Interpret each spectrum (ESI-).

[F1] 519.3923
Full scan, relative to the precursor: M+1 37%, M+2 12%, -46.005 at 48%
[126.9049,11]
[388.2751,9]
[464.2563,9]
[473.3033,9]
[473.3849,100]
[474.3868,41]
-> Composition C28H55O8-; not identified further. A better scan would help confirm this. Estimated probability 0.92. RT 601 s.

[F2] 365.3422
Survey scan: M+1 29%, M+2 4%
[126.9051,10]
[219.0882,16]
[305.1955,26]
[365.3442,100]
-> Ion formula probably C24H45O2-. RT 602 s.

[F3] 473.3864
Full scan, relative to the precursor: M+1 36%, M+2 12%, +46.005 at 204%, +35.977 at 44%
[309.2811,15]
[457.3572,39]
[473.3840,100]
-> Ion formula probably C27H53O6-. Another ion of the same compound would help confirm this. RT 603 s.

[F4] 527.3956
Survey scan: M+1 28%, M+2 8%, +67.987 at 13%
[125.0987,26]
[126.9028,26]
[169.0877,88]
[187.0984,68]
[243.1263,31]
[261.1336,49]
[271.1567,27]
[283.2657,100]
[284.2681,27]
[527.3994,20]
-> Composition C30H55O7-; not identified further. A better scan would help confirm this. RT 603 s.

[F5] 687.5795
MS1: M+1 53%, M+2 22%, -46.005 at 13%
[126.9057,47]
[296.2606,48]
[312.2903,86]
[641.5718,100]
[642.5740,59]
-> Losses from the precursor: CH2O2 to 641.5718. Ion formula probably C40H79O8-. A better scan would help confirm this. Some main peaks are unassigned, so the spectrum may be mixed. RT 603 s.

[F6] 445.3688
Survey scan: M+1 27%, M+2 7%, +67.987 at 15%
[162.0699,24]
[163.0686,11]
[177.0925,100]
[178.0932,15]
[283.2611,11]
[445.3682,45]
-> [M-H]- of C29H50O3; a weak lead is Tocopherylquinone, CC1=C(C)C(=O)C(CCC(C)(O)CCCC(C)CCCC(C)CCCC(C)C)=C(C)C1=O or something close to it. Class: Prenol lipids. A better scan would help confirm this. Estimated probability 0.51. RT 605 s.
Structure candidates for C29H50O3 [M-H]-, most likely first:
- Tocopherylquinone, CC1=C(C)C(=O)C(CCC(C)(O)CCCC(C)CCCC(C)CCCC(C)C)=C(C)C1=O, p=0.51
- CCCCCCCCCCCCCCCCC(C)(O)CCC1=C(C)C(=O)C(C)=C(C)C1=O, p=0.11
- CC1=C(C)C2(O)OC(C)(CCCC(C)CCCC(C)CCCC(C)C)CCC2=C(C)C1=O, p=0.04
- Cc1c(C)c2c(c(C)c1O)CCC(C)(CCCC(C)CCCC(C)CCCC(C)(C)O)O2, p=0.04
- not listed, p=0.30

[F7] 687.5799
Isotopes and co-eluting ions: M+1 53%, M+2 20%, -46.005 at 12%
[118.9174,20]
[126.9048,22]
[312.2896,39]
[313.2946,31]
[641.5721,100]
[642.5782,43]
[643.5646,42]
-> Losses from the precursor: CH2O2 to 641.5721. Ion formula probably C40H79O8-. A better scan would help confirm this. Some main peaks are unassigned, so the spectrum may be mixed. RT 605 s.

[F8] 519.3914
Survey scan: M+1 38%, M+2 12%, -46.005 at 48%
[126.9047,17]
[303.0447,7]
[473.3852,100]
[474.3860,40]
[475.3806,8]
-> Losses from the precursor: CH2O2 to 473.3852. Composition C28H55O8-; not identified further. A better scan would help confirm this. Estimated probability 0.92. RT 605 s.

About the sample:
Source: Asparagopsis taxiformis
Acquired on: Bruker timsTOF
This injection: time: Winter; sampling year: 2022; material: gametophyte thalli; temp: 21
Project: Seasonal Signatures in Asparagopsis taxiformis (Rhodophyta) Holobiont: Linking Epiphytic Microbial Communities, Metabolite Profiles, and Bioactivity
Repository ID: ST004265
